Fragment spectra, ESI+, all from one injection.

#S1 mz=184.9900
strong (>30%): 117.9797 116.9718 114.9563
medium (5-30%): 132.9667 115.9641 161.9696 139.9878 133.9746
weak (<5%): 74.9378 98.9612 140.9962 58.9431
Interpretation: Likely inorganic or metal-containing ion. Elutes at 5.5 min.

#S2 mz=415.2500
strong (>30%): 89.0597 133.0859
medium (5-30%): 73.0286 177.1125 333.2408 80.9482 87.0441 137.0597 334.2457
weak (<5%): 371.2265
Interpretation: Low-mass fragments fit 133.0859 C6H13O3+, 89.0597 C4H9O2+, 87.0441 C4H7O2+, 73.0286 C3H5O2+. Possible markers: 133.0859 (polyethylene glycol unit), 89.0597 (polyethylene glycol unit). Ranked ion formulas (unconfirmed): C22H39O5S+ (75% of fragment height). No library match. Elutes at 5.5 min.

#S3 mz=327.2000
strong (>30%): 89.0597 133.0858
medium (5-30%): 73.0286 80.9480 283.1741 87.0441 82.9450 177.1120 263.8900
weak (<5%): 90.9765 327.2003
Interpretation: Likely heptaethylene glycol, OCCOCCOCCOCCOCCOCCOCCO (C14H30O8, [M+H]+). Likely class: Organooxygen compounds. Elutes at 5.5 min.
Possible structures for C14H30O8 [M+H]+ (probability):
heptaethylene glycol, OCCOCCOCCOCCOCCOCCOCCO: 73%
not listed: 27%
Peak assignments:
73.0286 = C3H5O2+
87.0441 = C4H7O2+
89.0597 = C4H9O2+
133.0858 = C6H13O3+
177.1120 = C8H17O4+
283.1741 = C12H27O7+ (C2H4O lost)
327.2003 = precursor

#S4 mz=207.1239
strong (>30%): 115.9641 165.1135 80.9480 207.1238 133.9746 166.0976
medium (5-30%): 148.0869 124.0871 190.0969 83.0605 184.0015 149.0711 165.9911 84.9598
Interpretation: The ion is C10H15N4O+. Elutes at 5.5 min.
Peak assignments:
83.0605 = C4H7N2+
124.0871 = C6H10N3+ (C4H5NO lost)
148.0869 = C8H10N3+ (C2H5NO lost)
149.0711 = C8H9N2O+ (C2H6N2 lost)
165.1135 = C8H13N4+ (C2H2O lost)
166.0976 = C8H12N3O+ (C2H3N lost)
190.0969 = C10H12N3O+ (NH3 lost)
207.1238 = precursor

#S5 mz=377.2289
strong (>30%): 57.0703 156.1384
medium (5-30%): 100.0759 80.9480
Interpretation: Tentative composition C20H34NaO5+. Another ion of the same compound would help confirm this. Elutes at 5.5 min.
Peak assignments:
57.0703 = C4H9+

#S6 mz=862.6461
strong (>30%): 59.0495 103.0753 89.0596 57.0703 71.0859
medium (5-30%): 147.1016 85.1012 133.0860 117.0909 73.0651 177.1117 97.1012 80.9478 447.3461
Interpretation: C43H92NO15+; most likely C43H88O15 as [M+NH4]+. No structure assigned. Likely class: Organooxygen compounds. Elutes at 5.6 min.
Peak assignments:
57.0703 = C4H9+
59.0495 = C3H7O+
71.0859 = C5H11+
73.0651 = C4H9O+
85.1012 = C6H13+
89.0596 = C4H9O2+
97.1012 = C7H13+
103.0753 = C5H11O2+
117.0909 = C6H13O2+
133.0860 = C6H13O3+
147.1016 = C7H15O3+
177.1117 = C8H17O4+
447.3461 = C28H47O4+

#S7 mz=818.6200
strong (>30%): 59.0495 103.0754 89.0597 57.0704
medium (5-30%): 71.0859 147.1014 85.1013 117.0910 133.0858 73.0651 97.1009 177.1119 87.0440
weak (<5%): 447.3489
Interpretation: C41H88NO14+; most likely C41H84O14 as [M+NH4]+. No structure assigned. This scan alone may not settle the call. Elutes at 5.6 min.
Possible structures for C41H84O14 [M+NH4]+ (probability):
CCCCCCCCCCCCCCCOCCOCCOCCOCCOCCOCCOCCOCCOCCOCCOCCOCCOCCO: 37%
not listed: 63%
Peak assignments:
57.0704 = C4H9+
59.0495 = C3H7O+
71.0859 = C5H11+
73.0651 = C4H9O+
85.1013 = C6H13+
87.0440 = C4H7O2+
89.0597 = C4H9O2+
97.1009 = C7H13+
103.0754 = C5H11O2+
117.0910 = C6H13O2+
133.0858 = C6H13O3+
147.1014 = C7H15O3+
177.1119 = C8H17O4+

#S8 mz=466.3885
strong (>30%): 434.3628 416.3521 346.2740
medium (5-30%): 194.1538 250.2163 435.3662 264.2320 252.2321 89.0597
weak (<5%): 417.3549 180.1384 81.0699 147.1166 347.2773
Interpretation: Tentative composition C28H52NO4+. Elutes at 5.6 min.
Peak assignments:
81.0699 = C6H9+
180.1384 = C11H18NO+
194.1538 = C12H20NO+
250.2163 = C16H28NO+
252.2321 = C16H30NO+
264.2320 = C17H30NO+
416.3521 = C27H46NO2+ (CH6O2 lost)
434.3628 = C27H48NO3+ (CH4O lost)

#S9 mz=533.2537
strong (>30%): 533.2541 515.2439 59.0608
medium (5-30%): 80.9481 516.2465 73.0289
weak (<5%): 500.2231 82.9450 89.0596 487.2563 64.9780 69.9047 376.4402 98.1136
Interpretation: Tentative composition C33H33N4O3+. Elutes at 5.6 min.
Peak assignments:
59.0608 = C2H7N2+
73.0289 = C3H5O2+
515.2439 = C33H31N4O2+ (H2O lost)
533.2541 = precursor

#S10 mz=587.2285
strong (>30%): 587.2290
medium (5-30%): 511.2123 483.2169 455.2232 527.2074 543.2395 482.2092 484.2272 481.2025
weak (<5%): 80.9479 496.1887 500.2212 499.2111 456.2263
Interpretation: C35H31N4O5+; most likely C35H30N4O5 as [M+H]+. No structure assigned. Likely class: Tetrapyrroles and derivatives. Elutes at 5.6 min.
Possible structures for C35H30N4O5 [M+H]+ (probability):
C=CC1=C(C)c2cc3[nH]c(c(C=CC(=O)O)c3C)c3c4nc(cc5[nH]c(cc1n2)c(C)c5C=C)C(C)=C4C(=O)C3C(=O)OC: 44%
not listed: 56%
Peak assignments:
484.2272 = C34H30NO2+
499.2111 = C32H27N4O2+ (C3H4O3 lost)
500.2212 = C34H30NO3+ (CHN3O2 lost)
511.2123 = C33H27N4O2+ (C2H4O3 lost)
527.2074 = C33H27N4O3+ (C2H4O2 lost)
543.2395 = C34H31N4O3+ (CO2 lost)
587.2290 = precursor

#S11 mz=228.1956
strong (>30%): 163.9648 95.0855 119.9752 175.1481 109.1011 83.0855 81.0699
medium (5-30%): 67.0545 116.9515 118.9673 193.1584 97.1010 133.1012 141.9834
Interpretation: The ion is C13H26NO2+. Elutes at 5.6 min.
Peak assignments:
67.0545 = C5H7+
81.0699 = C6H9+
83.0855 = C6H11+
95.0855 = C7H11+
97.1010 = C7H13+
109.1011 = C8H13+
133.1012 = C10H13+ (C3H13NO2 lost)
175.1481 = C13H19+ (2 H2O + NH3 lost)
193.1584 = C13H21O+ (H2O + NH3 lost)

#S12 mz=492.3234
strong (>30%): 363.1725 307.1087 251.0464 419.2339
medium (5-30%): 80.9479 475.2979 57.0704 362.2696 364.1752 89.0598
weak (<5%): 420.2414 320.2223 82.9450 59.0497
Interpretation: Tentatively bis(2,4-ditert-butylphenyl) hydrogen phosphate, CC(C)(C)c1ccc(OP(=O)(O)Oc2ccc(C(C)(C)C)cc2C(C)(C)C)c(C(C)(C)C)c1 (C28H43O4P, [M+NH4]+). Likely class: Organic phosphoric acids and derivatives. Elutes at 5.6 min.
Possible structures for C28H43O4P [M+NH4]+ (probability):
bis(2,4-ditert-butylphenyl) hydrogen phosphate, CC(C)(C)c1ccc(OP(=O)(O)Oc2ccc(C(C)(C)C)cc2C(C)(C)C)c(C(C)(C)C)c1: 63%
bis(2,6-ditert-butylphenyl) hydrogen phosphate, CC(C)(C)c1cccc(C(C)(C)C)c1OP(=O)(O)Oc1c(C(C)(C)C)cccc1C(C)(C)C: 4%
bis(3,5-ditert-butylphenyl) hydrogen phosphate, CC(C)(C)c1cc(OP(=O)(O)Oc2cc(C(C)(C)C)cc(C(C)(C)C)c2)cc(C(C)(C)C)c1: 3%
not listed: 30%
Peak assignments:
57.0704 = C4H9+
251.0464 = C12H12O4P+
307.1087 = C16H20O4P+
363.1725 = C20H28O4P+
419.2339 = C24H36O4P+ (C4H11N lost)
475.2979 = C28H44O4P+ (NH3 lost)

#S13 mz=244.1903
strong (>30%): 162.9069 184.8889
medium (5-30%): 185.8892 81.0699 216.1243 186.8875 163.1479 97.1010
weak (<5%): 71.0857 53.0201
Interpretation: The ion is C13H26NO3+. This scan alone may not settle the call. Much of the strong signal is not assigned to this ion. Elutes at 5.6 min.

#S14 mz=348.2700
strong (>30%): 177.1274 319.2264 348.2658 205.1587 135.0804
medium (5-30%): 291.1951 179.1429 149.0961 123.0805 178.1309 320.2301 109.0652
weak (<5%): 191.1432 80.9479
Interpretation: Low-mass fragments fit 135.0804 C9H11O+, 123.0805 C8H11O+, 109.0652 C7H9O+. No formula scored well. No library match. Elutes at 5.6 min.

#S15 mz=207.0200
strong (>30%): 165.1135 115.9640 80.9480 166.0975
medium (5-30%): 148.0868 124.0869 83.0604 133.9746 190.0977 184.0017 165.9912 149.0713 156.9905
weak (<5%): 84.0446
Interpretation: No formula scored well. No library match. Elutes at 5.7 min.

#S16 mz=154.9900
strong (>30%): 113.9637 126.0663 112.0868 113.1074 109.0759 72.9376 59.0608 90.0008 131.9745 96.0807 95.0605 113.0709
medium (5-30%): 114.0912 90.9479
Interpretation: Probably not a sample metabolite as such: iron adduct ion, FeC4H7N2O+. Elutes at 5.7 min.

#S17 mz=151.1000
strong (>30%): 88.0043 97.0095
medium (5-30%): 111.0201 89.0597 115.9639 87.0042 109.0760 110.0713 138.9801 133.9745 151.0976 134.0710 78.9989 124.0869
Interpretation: No formula scored well. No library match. Elutes at 5.7 min.

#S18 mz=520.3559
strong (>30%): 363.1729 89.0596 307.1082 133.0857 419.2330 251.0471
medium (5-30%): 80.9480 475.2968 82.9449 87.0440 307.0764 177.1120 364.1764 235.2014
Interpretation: Tentatively bis(2,4-ditert-butylphenyl) ethyl phosphate, CCOP(=O)(Oc1ccc(C(C)(C)C)cc1C(C)(C)C)Oc1ccc(C(C)(C)C)cc1C(C)(C)C (C30H47O4P, [M+NH4]+). Elutes at 5.7 min.
Possible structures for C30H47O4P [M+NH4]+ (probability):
bis(2,4-ditert-butylphenyl) ethyl phosphate, CCOP(=O)(Oc1ccc(C(C)(C)C)cc1C(C)(C)C)Oc1ccc(C(C)(C)C)cc1C(C)(C)C: 66%
not listed: 34%
Peak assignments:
251.0471 = C12H12O4P+
307.1082 = C16H20O4P+
363.1729 = C20H28O4P+
419.2330 = C24H36O4P+
475.2968 = C28H44O4P+ (C2H7N lost)

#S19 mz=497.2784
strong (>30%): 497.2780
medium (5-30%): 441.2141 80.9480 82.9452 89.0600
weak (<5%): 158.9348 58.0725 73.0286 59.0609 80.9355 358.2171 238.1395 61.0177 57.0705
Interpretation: Tentative composition C24H41N4O5S+. This scan alone may not settle the call. Elutes at 5.7 min.

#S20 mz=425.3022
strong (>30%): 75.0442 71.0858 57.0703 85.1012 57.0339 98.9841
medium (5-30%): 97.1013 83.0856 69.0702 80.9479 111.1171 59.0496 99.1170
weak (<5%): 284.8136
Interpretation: A weak lead: LPA O-18:0, C21H45O6P, [M+H]+. Elutes at 5.7 min.
Peak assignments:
57.0339 = C3H5O+
57.0703 = C4H9+
59.0496 = C3H7O+
69.0702 = C5H9+
71.0858 = C5H11+
75.0442 = C3H7O2+
83.0856 = C6H11+
85.1012 = C6H13+
97.1013 = C7H13+
98.9841 = H4O4P+
99.1170 = C7H15+
111.1171 = C8H15+

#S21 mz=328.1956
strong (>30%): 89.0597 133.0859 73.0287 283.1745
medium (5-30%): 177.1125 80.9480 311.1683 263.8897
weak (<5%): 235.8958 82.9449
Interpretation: Likely O=COCCOCCOCCOCCOCCOCCO (C13H26O8, [M+NH4]+). Likely class: Carboxylic acids and derivatives. Elutes at 5.7 min.
Possible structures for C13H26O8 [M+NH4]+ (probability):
O=COCCOCCOCCOCCOCCOCCO: 75%
not listed: 25%
Peak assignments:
73.0287 = C3H5O2+
89.0597 = C4H9O2+
133.0859 = C6H13O3+
177.1125 = C8H17O4+
283.1745 = C12H27O7+ (CH3NO lost)

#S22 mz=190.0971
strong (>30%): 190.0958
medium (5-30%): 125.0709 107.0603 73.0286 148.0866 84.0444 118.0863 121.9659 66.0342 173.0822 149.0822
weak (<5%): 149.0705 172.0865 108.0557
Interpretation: Neutral losses: H2O to 172.0865, C2H2O to 148.0866. Low-mass fragments fit 172.0865 C10H10N3+, 149.0822 C7H9N4+, 148.0866 C8H10N3+, 108.0557 C5H6N3+, 107.0603 C6H7N2+, 84.0444 C4H6NO+, 66.0342 C4H4N+. Possible markers: 84.0444 (glutamate or glutamine fragment). No formula scored well. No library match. Elutes at 5.7 min.

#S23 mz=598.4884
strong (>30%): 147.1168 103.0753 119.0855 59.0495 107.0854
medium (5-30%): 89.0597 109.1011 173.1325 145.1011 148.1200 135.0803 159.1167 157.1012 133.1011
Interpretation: [M+NH4]+ of C31H64O9; a weak lead is CCCCCCCCCCCCCCCOCCOCCOCCOCCOCCOCCOCCOCCO or something close to it. Likely class: Organooxygen compounds. This scan alone may not settle the call. Elutes at 5.7 min.
Possible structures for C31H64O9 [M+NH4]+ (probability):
CCCCCCCCCCCCCCCOCCOCCOCCOCCOCCOCCOCCOCCO: 50%
not listed: 50%
Peak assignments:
59.0495 = C3H7O+
103.0753 = C5H11O2+
107.0854 = C8H11+
109.1011 = C8H13+
119.0855 = C9H11+
133.1011 = C10H13+
135.0803 = C9H11O+
145.1011 = C11H13+
147.1168 = C11H15+
157.1012 = C12H13+
159.1167 = C12H15+
173.1325 = C13H17+

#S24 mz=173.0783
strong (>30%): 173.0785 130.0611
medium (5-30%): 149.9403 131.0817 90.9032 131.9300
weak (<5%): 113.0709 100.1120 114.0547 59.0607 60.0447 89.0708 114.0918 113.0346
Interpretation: Tentative composition C6H14NaO4+. Another ion of the same compound would help confirm this. Elutes at 5.7 min.

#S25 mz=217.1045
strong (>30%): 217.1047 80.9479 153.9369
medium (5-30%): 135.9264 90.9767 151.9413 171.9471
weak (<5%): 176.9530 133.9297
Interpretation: Likely inorganic or metal-containing ion. Elutes at 5.7 min.

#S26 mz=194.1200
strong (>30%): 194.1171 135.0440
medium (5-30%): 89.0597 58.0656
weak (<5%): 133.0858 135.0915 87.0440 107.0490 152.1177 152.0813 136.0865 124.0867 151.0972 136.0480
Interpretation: C11H16NO2+; most likely C11H15NO2 as [M+H]+. No structure assigned. Elutes at 5.7 min.
Peak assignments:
58.0656 = C3H8N+
87.0440 = C4H7O2+
107.0490 = C7H7O+ (C4H9NO lost)
135.0440 = C8H7O2+ (C3H9N lost)
194.1171 = precursor

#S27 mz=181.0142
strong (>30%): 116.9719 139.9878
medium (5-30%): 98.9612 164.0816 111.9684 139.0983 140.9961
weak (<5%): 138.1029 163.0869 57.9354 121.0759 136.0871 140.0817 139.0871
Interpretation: Probably not a sample metabolite as such: nickel adduct ion, NiC6H9N3+. Elutes at 5.8 min.

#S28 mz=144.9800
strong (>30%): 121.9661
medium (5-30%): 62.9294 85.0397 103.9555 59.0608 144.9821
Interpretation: Likely inorganic or metal-containing ion. This scan alone may not settle the call. Elutes at 5.8 min.

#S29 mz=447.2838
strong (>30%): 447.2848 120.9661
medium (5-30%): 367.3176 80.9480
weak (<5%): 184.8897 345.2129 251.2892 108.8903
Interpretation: The ion is C21H45NaO6P+. Elutes at 5.8 min.

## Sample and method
Source given for the study: environmental samples
Mass spectrometer: Q Exactive
Preparation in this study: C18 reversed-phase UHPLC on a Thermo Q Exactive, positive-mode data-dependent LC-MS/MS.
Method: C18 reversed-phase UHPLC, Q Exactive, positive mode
Project: EMP 500 Metabolomics
